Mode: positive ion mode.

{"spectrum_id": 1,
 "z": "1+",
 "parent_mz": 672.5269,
 "peaks": [[56.929, 44], [71.987, 56], [73.065, 53, "C4H9O+"], [87.044, 65, "C4H7O2+"], [89.060, 999, "C4H9O2+"], [95.126, 56], [111.907, 49], [133.086, 648, "C6H13O3+"], [135.145, 55], [149.059, 69, "C9H9O2+"], [158.872, 51], [177.113, 102, "C8H17O4+"], [332.385, 55], [343.354, 53], [362.237, 58], [385.470, 63], [507.766, 69], [621.341, 71]]}
[M+NH4]+ of C34H70O11; a weak lead is CCCCCCCCCCCCCCOCCOCCOCCOCCOCCOCCOCCOCCOCCOCCO or something close to it. Likely class: Organooxygen compounds. Retention 6.5 min.
Chance of each structure for C34H70O11 [M+NH4]+: CCCCCCCCCCCCCCOCCOCCOCCOCCOCCOCCOCCOCCOCCOCCO (65%) | other (35%)

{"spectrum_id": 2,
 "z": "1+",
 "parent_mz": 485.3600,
 "peaks": [[53.929, 46], [57.070, 33, "C4H9+"], [66.994, 35], [71.049, 30], [74.886, 34], [78.038, 37], [81.070, 44, "C6H9+"], [83.086, 37, "C6H11+"], [85.028, 39, "C4H5O2+"], [89.060, 89], [90.977, 41], [91.054, 85, "C7H7+"], [105.070, 44, "C8H9+"], [111.081, 40, "C7H11O+"], [111.947, 34], [133.101, 759, "C10H13+"], [134.105, 127], [149.096, 79, "C10H13O+"], [159.900, 34], [161.132, 42, "C12H17+"], [171.102, 36, "C9H15O3+"], [184.068, 37], [344.222, 40], [473.911, 47], [485.360, 999, "C29H50NaO4+ precursor"]]}
Ion C29H50NaO4+, likely [M+Na]+ of C29H50O4; structure open. This ion alone may not settle the call. Retention 6.4 min.

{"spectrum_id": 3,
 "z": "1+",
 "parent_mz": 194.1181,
 "peaks": [[51.895, 15], [51.970, 16], [58.066, 181, "C3H8N+"], [60.045, 55, "C2H6NO+"], [61.994, 15], [66.971, 18], [67.958, 16], [73.029, 27, "C3H5O2+"], [89.060, 308], [91.892, 46], [93.070, 56, "C7H9+"], [107.086, 25, "C8H11+"], [113.964, 19], [133.086, 57], [135.044, 462, "C8H7O2+"], [135.117, 466, "C10H15+"], [136.048, 51], [136.121, 44], [137.097, 31, "C9H13O+"], [151.097, 25], [152.143, 29], [177.128, 23], [194.118, 999, "C11H16NO2+ precursor"]]}
Best ion formula, uncertain: C11H16NO2+. Retention 6.5 min.
Chance of each structure: (3-carboxyphenyl)methyl-trimethylazanium, C[N+](C)(C)Cc1cccc(C(=O)O)c1 as [M]+ (30%) | (4-carboxyphenyl)methyl-trimethylazanium, C[N+](C)(C)Cc1ccc(C(=O)O)cc1 as [M]+ (17%) | 1,3-Benzodioxolylbutanamine, CCC(N)Cc1ccc2c(c1)OCO2 as [M+H]+ (7%) | other (46%)

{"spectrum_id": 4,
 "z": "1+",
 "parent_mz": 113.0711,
 "peaks": [[54.918, 14], [55.055, 18, "C4H7+"], [58.066, 90, "C3H8N+"], [64.070, 14], [65.930, 13], [67.055, 17], [68.050, 34, "C4H6N+"], [69.045, 346, "C3H5N2+"], [70.048, 19], [70.065, 58, "C4H8N+"], [72.081, 32], [76.923, 14], [83.060, 18, "C4H7N2+"], [85.076, 29, "C4H9N2+"], [86.060, 32, "C4H8NO+"], [86.981, 14], [91.892, 33], [95.060, 35, "C5H7N2+"], [96.044, 23, "C5H6NO+"], [96.081, 43], [105.142, 15], [106.887, 15], [113.071, 999, "C5H9N2O+ precursor"]]}
Ion C5H9N2O+, likely [M+H]+ of C5H8N2O; structure open. Retention 6.5 min.
Chance of each structure for C5H8N2O [M+H]+: OCCn1ccnc1 (24%) | other (76%)

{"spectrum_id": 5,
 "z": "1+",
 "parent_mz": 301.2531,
 "peaks": [[69.070, 773, "C5H9+"], [73.923, 326], [75.981, 283], [80.948, 472], [81.034, 846, "C5H5O+"], [81.070, 562, "C6H9+"], [89.060, 410], [90.977, 864], [93.070, 456, "C7H9+"], [95.049, 999, "C6H7O+"], [95.086, 455, "C7H11+"], [96.922, 304], [97.935, 278], [99.081, 305, "C6H11O+"], [106.086, 370], [107.049, 348, "C7H7O+"], [107.086, 462, "C8H11+"], [109.101, 405, "C8H13+"], [135.117, 401, "C10H15+"], [153.058, 330], [154.160, 328], [212.752, 324]]}
Ion C21H33O+, likely [M+H]+ of C21H32O; structure open. Retention 6.5 min.
Chance of each structure for C21H32O [M+H]+: Allylestrenol, C=CCC1(O)CCC2C3CCC4=CCCCC4C3CCC21C (38%) | CCC1CCC2C3CCC4CC=CCC4(C=O)C3CCC12C (5%) | CC=C1CCC2C3CCC4CC(O)CCC4(C)C3=CCC12C (4%) | other (53%)

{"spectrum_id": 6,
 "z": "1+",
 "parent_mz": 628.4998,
 "peaks": [[87.044, 37], [89.060, 999, "C4H9O2+"], [133.086, 638, "C6H13O3+"], [134.090, 30], [177.112, 169, "C8H17O4+"], [257.946, 21], [415.254, 79, "C18H39O10+"], [416.258, 24], [499.062, 25]]}
[M+NH4]+ of C32H66O10; a weak lead is CCCCCCCCCCCCCCOCCOCCOCCOCCOCCOCCOCCOCCOCCO or something close to it. Likely class: Organooxygen compounds. Retention 6.5 min.
Chance of each structure for C32H66O10 [M+NH4]+: CCCCCCCCCCCCCCOCCOCCOCCOCCOCCOCCOCCOCCOCCO (66%) | other (34%)

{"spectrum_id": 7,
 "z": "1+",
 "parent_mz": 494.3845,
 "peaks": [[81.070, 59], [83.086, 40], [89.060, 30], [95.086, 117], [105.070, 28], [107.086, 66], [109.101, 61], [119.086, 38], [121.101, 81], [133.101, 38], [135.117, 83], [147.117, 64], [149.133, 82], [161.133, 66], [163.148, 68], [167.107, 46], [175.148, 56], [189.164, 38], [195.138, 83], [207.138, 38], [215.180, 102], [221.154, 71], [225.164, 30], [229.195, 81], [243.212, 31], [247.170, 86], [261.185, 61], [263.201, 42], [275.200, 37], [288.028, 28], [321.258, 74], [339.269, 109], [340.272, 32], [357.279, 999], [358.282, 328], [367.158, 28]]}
Ion C29H52NO5+, likely [M+NH4]+ of C29H48O5; structure open. Some main peaks are unassigned, so the spectrum may be mixed. Retention 6.5 min.

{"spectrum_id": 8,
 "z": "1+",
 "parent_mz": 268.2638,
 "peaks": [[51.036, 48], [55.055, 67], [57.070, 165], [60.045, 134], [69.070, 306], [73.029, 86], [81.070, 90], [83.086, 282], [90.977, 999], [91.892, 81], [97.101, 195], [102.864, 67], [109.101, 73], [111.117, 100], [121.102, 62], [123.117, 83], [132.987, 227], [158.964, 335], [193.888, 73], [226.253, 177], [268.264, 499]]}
Best ion formula, uncertain: C17H34NO+. Retention 6.5 min.

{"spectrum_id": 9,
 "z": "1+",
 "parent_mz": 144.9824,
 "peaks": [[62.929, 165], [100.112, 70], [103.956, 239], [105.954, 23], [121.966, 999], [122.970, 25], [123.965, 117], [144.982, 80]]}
Likely inorganic or metal-containing ion. Retention 6.6 min.

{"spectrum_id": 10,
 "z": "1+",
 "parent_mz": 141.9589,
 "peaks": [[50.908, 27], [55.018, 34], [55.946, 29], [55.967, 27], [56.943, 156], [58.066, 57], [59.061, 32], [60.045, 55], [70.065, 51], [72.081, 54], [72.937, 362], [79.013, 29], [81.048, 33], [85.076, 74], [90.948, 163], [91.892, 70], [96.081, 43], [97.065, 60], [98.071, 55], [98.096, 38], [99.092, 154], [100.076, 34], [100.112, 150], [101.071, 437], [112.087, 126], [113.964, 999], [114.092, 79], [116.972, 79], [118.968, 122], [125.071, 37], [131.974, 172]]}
Likely iron adduct ion: FeC3H4NO2+. This scan alone may not settle the call. Retention 6.5 min.

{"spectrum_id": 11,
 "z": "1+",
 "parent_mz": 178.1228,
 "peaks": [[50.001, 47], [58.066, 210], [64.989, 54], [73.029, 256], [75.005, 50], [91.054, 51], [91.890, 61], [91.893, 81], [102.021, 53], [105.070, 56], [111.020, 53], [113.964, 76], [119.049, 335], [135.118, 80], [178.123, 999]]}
Ion formula C11H16NO+; adduct and structure open. Retention 6.5 min.

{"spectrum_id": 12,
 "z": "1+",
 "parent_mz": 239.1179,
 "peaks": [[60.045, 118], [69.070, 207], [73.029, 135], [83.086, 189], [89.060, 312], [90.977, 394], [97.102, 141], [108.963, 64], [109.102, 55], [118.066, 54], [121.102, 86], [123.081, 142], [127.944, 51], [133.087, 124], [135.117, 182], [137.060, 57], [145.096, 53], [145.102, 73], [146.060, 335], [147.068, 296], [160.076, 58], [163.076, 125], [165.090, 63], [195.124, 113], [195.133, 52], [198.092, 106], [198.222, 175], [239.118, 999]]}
Best ion formula, uncertain: C15H15N2O+. The call may need more than this one scan. Retention 6.4 min.

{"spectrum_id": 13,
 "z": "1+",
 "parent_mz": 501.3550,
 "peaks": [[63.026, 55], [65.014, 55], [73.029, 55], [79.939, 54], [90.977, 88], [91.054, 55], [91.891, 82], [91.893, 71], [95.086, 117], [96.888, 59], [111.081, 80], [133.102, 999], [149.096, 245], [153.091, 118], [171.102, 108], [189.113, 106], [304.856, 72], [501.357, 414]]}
Fragments with one fitting formula: 171.102 C9H15O3+, 149.096 C10H13O+, 133.102 C10H13+, 111.081 C7H11O+, 95.086 C7H11+, 91.054 C7H7+, 73.029 C3H5O2+. Candidate ion formulas, none certain: C26H49N2O7+ (score 0.21, explains 68%). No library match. Retention 6.4 min.

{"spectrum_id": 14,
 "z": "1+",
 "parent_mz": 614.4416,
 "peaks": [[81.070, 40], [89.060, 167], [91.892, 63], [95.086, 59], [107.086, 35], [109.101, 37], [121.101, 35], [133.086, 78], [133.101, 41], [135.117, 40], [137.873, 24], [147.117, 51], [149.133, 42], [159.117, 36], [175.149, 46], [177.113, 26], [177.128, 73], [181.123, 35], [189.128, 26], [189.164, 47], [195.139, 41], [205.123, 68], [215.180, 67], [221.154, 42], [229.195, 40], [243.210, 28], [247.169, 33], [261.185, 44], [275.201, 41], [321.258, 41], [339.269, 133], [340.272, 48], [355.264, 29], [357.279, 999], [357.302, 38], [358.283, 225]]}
Fragments with one fitting formula: 147.117 C11H15+, 133.086 C6H13O3+, 95.086 C7H11+, 89.060 C4H9O2+. Possible markers: 89.060 (polyethylene glycol unit). No formula scored well. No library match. Retention 6.4 min.

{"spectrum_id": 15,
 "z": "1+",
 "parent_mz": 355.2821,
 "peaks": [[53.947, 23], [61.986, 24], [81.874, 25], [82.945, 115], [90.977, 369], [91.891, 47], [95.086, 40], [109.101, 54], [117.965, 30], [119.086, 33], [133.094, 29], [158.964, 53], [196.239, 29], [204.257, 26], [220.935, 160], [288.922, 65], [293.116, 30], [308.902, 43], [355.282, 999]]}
Ion formula C19H40NaO4+; adduct and structure open. This ion alone may not settle the call. Retention 6.4 min.

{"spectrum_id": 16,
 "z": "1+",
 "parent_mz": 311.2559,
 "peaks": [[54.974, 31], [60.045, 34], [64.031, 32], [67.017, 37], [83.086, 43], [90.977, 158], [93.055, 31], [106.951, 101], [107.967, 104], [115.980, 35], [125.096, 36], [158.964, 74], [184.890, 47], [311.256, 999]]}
Ion formula C17H36NaO3+; adduct and structure open. This ion alone may not settle the call. Retention 6.4 min.

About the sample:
Species: Homo sapiens
MS platform: Q Exactive
Study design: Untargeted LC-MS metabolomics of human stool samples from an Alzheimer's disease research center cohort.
Material: stool
Title: U19 Stanford ADRC Samples
